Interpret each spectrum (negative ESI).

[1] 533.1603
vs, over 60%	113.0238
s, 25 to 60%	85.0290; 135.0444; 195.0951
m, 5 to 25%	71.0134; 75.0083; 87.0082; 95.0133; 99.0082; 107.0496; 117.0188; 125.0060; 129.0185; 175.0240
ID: Ion formula probably C25H29N2O9S-. It comes off at 6.3 min. CE 35.
Fragment ions: 195.0951: C10H15N2S-; 175.0240: C6H7O6-; 135.0444: C8H7O2-; 129.0185: C5H5O4-; 125.0060: C6H5OS-; 117.0188: C4H5O4-; 113.0238: C5H5O3-; 107.0496: C7H7O-; 99.0082: C4H3O3-; 95.0133: C5H3O2-; 87.0082: C3H3O3-; 85.0290: C4H5O2-; 75.0083: C2H3O3-; 71.0134: C3H3O2-

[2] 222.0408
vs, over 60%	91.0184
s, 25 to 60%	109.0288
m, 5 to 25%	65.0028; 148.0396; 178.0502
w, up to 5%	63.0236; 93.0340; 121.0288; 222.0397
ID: Tentatively O=C(O)CNC(=O)c1ccc2c(c1)OCO2 or a related isomer (C10H9NO5, [M-H]-). Class: Carboxylic acids and derivatives. It comes off at 6.6 min. CE 35.
Fragment ions: 222.0397: precursor; 178.0502: C9H8NO3-; 148.0396: C8H6NO2-; 121.0288: C7H5O2-; 109.0288: C6H5O2-; 65.0028: C4HO-
Ranked candidates for C10H9NO5 [M-H]-: 0.34 O=C(O)CNC(=O)c1ccc2c(c1)OCO2; 0.66 other

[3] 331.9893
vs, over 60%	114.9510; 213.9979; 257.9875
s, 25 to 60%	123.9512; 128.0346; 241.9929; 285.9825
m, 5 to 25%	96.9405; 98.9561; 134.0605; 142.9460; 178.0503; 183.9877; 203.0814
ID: Ion formula probably C10H6NO12-. It comes off at 6.4 min. CE 35.
Fragment ions: 213.9979: C7H4NO7-

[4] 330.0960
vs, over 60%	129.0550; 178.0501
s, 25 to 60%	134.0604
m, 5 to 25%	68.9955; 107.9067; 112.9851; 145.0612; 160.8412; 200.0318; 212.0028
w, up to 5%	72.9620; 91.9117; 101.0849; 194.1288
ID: No confident formula. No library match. It comes off at 6.4 min. CE 35.

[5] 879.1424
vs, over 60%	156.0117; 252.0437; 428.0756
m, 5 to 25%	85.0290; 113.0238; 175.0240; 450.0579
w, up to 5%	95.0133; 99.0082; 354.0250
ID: No confident formula. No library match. It comes off at 6.6 min. CE 35.

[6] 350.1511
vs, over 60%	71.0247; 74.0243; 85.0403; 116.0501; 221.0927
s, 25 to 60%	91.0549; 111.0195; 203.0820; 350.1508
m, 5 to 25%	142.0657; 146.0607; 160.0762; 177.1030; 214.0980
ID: Likely H-phe-trp-oh, NC(Cc1ccccc1)C(=O)NC(Cc1c[nH]c2ccccc12)C(=O)O or a close isomer (C20H21N3O3, [M-H]-). Class: Carboxylic acids and derivatives. It comes off at 6.7 min. CE 35.
Fragment ions: 350.1508: precursor; 221.0927: C11H13N2O3-; 214.0980: C12H12N3O-; 203.0820: C11H11N2O2-; 177.1030: C10H13N2O-; 160.0762: C10H10NO-; 146.0607: C9H8NO-; 142.0657: C10H8N-; 116.0501: C8H6N-; 111.0195: C4H3N2O2-; 91.0549: C7H7-; 85.0403: C3H5N2O-; 74.0243: C2H4NO2-; 71.0247: C2H3N2O-
Ranked candidates for C20H21N3O3 [M-H]-: 0.78 H-phe-trp-oh, NC(Cc1ccccc1)C(=O)NC(Cc1c[nH]c2ccccc12)C(=O)O; 0.22 other

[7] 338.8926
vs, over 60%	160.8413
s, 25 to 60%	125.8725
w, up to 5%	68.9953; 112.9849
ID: Reads as inorganic or metal-containing ion. It comes off at 6.4 min. CE 35.

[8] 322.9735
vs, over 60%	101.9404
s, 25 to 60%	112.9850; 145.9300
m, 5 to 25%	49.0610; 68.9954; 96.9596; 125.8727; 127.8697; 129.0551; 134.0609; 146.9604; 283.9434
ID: Reads as inorganic or metal-containing ion. It comes off at 6.4 min. CE 35.

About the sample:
Source: Homo sapiens
Instrument: Thermo Orbitrap Fusion Lumos Tribrid
This injection: clinical group: leukemia, short-term responder to CD19 CAR T therapy; treatment: CD19 CAR T cell therapy; material: bone marrow serum; method: reversed-phase negative; time: day 28 after CAR T infusion; outcome: Short term responders
Study: Immunometabolic determinants of long-term response in bone marrow of the leukemia patients receiving CD19 CAR T cell therapy
Accession: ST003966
